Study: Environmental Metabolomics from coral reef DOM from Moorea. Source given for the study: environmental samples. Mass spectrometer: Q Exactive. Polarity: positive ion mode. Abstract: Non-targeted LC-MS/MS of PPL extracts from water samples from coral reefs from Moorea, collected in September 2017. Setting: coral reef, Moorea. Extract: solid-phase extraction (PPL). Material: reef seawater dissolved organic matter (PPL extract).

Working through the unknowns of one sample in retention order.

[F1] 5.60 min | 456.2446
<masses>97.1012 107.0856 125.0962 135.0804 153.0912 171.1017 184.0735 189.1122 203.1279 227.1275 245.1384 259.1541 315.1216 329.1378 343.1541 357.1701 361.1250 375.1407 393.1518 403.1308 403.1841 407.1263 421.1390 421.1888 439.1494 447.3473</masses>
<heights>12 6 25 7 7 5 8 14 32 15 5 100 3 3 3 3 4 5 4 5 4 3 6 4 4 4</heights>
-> Low-mass fragments fit 171.1017 C9H15O3+, 135.0804 C9H11O+, 125.0962 C8H13O+, 107.0856 C8H11+, 97.1012 C7H13+.

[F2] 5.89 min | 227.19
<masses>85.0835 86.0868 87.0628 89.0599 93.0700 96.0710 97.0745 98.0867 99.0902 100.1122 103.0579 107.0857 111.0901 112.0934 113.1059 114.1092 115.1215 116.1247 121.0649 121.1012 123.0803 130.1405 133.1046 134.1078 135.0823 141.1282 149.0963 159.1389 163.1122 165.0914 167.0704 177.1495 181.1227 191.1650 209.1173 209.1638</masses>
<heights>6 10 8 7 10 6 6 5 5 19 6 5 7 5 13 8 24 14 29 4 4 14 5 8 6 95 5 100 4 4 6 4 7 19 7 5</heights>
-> Not annotated.

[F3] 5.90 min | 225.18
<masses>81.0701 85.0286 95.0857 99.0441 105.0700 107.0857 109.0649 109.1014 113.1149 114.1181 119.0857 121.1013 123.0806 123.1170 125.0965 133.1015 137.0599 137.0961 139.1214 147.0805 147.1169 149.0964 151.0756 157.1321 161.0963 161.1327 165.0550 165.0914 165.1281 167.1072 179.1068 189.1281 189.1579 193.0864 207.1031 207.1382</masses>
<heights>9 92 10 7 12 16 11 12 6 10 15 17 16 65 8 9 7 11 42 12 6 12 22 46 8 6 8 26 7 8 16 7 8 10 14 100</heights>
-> No annotation.

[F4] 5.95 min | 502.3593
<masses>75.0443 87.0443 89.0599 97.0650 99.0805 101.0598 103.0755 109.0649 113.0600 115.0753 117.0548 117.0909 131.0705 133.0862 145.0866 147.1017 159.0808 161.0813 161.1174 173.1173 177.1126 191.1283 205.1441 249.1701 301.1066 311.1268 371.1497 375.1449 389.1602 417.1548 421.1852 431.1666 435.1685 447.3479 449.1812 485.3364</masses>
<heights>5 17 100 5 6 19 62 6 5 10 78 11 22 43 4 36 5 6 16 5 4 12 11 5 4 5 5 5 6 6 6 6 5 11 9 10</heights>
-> Low-mass fragments fit 161.1174 C8H17O3+, 161.0813 C7H13O4+, 147.1017 C7H15O3+, 133.0862 C6H13O3+, 131.0705 C6H11O3+, 117.0909 C6H13O2+, 117.0548 C5H9O3+, 115.0753 C6H11O2+, 109.0649 C7H9O+, 103.0755 C5H11O2+, 101.0598 C5H9O2+, 99.0805 C6H11O+, 89.0599 C4H9O2+, 87.0443 C4H7O2+, 75.0443 C3H7O2+. Often a marker: 133.0862 (polyethylene glycol unit), 89.0599 (polyethylene glycol unit); isomers are possible.

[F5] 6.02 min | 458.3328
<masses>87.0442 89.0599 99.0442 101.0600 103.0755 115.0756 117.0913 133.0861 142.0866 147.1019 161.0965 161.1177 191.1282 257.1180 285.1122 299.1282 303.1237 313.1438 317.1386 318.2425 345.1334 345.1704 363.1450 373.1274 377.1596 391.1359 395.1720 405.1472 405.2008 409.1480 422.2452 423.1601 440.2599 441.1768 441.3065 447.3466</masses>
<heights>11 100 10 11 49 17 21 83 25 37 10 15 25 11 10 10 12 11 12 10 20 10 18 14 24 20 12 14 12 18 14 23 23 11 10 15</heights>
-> Low-mass fragments fit 161.1177 C8H17O3+, 147.1019 C7H15O3+, 142.0866 C7H12NO2+, 133.0861 C6H13O3+, 117.0913 C6H13O2+, 115.0756 C6H11O2+, 103.0755 C5H11O2+, 101.0600 C5H9O2+, 99.0442 C5H7O2+, 89.0599 C4H9O2+, 87.0442 C4H7O2+. Often a marker: 133.0861 (polyethylene glycol unit), 89.0599 (polyethylene glycol unit); isomers are possible.

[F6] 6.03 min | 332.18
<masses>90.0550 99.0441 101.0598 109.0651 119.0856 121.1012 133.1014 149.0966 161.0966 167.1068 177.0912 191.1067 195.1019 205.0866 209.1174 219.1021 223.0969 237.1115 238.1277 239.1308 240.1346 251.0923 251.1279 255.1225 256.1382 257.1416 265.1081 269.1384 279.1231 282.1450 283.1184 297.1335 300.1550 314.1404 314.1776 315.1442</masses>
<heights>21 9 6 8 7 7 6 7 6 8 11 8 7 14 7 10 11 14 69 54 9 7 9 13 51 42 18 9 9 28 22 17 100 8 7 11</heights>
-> Low-mass fragments fit 149.0966 C10H13O+, 133.1014 C10H13+, 121.1012 C9H13+, 119.0856 C9H11+, 109.0651 C7H9O+, 101.0598 C5H9O2+, 99.0441 C5H7O2+, 90.0550 C3H8NO2+.

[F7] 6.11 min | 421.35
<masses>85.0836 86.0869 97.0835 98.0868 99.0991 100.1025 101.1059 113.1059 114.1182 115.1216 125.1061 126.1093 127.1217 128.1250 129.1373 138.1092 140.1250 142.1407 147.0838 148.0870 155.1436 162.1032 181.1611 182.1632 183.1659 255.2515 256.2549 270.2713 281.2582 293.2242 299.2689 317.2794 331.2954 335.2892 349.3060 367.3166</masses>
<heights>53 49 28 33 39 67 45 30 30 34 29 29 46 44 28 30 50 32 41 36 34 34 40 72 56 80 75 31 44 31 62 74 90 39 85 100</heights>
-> Low-mass fragments fit 162.1032 C9H12N3+, 155.1436 C10H19O+, 148.0870 C8H10N3+.

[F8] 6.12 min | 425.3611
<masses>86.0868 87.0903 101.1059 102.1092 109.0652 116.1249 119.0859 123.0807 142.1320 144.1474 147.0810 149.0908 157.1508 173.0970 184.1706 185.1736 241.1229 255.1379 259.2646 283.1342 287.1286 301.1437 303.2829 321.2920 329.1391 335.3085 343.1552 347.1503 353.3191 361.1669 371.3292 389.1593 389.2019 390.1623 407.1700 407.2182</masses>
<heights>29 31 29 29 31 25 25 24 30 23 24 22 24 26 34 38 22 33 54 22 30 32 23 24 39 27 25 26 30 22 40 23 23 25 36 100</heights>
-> Low-mass fragments fit 123.0807 C8H11O+, 119.0859 C9H11+, 109.0652 C7H9O+.

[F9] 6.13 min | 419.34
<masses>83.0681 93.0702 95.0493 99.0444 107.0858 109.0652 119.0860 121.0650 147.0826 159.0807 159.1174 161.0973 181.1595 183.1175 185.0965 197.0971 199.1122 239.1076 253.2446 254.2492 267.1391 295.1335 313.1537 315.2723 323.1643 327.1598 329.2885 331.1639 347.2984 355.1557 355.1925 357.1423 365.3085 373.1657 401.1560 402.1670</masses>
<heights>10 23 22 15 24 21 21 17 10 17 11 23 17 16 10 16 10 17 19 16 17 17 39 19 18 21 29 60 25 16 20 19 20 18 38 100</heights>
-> Low-mass fragments fit 159.1174 C12H15+, 121.0650 C8H9O+, 119.0860 C9H11+, 109.0652 C7H9O+, 107.0858 C8H11+, 99.0444 C5H7O2+, 95.0493 C6H7O+, 93.0702 C7H9+.

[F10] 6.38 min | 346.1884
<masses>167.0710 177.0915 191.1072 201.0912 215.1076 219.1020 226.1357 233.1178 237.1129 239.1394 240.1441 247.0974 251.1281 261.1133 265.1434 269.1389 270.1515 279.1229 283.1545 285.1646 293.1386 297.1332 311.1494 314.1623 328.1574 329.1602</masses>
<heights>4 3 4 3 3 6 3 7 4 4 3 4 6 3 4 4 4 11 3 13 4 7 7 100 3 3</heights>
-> No annotation.

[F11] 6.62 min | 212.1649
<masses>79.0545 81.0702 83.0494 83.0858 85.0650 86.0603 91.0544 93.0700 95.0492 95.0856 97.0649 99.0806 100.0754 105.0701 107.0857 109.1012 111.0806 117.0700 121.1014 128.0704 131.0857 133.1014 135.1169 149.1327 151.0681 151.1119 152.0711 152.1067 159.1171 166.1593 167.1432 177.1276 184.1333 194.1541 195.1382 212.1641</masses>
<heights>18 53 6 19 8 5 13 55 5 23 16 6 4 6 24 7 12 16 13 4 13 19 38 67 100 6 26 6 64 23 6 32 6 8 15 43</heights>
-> Low-mass fragments fit 167.1432 C11H19O+, 166.1593 C11H20N+, 152.1067 C9H14NO+, 151.1119 C10H15O+, 149.1327 C11H17+, 135.1169 C10H15+, 121.1014 C9H13+, 111.0806 C7H11O+, 109.1012 C8H13+, 107.0857 C8H11+, 99.0806 C6H11O+, 97.0649 C6H9O+, 95.0856 C7H11+, 93.0700 C7H9+, 85.0650 C5H9O+, 83.0858 C6H11+, 83.0494 C5H7O+, 81.0702 C6H9+, 79.0545 C6H7+.

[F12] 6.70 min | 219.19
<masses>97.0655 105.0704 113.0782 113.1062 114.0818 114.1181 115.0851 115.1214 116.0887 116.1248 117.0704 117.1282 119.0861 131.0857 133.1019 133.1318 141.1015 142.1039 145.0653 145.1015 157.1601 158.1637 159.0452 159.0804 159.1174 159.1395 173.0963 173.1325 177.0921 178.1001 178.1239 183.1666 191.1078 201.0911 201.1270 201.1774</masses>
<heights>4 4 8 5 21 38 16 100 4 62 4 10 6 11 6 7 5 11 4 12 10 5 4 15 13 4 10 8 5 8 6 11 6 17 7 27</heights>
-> Unknown.

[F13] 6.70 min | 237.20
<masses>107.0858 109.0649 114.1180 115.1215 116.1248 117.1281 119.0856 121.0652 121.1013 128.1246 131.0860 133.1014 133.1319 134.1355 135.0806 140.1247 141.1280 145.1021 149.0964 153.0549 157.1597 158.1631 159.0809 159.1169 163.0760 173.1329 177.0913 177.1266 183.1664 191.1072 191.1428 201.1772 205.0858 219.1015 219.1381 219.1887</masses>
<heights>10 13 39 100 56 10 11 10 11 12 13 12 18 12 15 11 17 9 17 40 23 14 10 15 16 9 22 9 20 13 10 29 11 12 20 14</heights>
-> No annotation.

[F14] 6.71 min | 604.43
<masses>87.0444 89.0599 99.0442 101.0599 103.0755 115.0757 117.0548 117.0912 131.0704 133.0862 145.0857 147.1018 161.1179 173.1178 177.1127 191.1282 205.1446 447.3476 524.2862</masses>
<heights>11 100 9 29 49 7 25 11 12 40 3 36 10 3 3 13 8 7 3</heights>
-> Low-mass fragments fit 161.1179 C8H17O3+, 147.1018 C7H15O3+, 133.0862 C6H13O3+, 131.0704 C6H11O3+, 117.0912 C6H13O2+, 117.0548 C5H9O3+, 115.0757 C6H11O2+, 103.0755 C5H11O2+, 101.0599 C5H9O2+, 99.0442 C5H7O2+, 89.0599 C4H9O2+, 87.0444 C4H7O2+. Often a marker: 133.0862 (polyethylene glycol unit), 89.0599 (polyethylene glycol unit); isomers are possible.

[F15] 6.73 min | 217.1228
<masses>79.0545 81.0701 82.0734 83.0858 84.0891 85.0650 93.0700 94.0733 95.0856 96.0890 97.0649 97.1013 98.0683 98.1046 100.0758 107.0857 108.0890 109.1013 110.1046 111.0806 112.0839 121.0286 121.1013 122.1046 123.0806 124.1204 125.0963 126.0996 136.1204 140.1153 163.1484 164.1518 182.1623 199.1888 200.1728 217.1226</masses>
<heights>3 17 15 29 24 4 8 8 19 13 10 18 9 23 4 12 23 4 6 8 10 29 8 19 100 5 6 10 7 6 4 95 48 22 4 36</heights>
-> Low-mass fragments fit 125.0963 C8H13O+, 123.0806 C8H11O+, 121.1013 C9H13+, 111.0806 C7H11O+, 107.0857 C8H11+, 97.1013 C7H13+, 97.0649 C6H9O+, 95.0856 C7H11+, 93.0700 C7H9+, 83.0858 C6H11+, 81.0701 C6H9+.

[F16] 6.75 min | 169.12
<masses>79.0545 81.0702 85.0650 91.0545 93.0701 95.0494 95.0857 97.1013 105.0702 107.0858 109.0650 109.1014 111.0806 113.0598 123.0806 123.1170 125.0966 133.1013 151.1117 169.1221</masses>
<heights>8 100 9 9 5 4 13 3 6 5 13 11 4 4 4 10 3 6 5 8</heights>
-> Low-mass fragments fit 109.0650 C7H9O+, 95.0857 C7H11+, 93.0701 C7H9+.
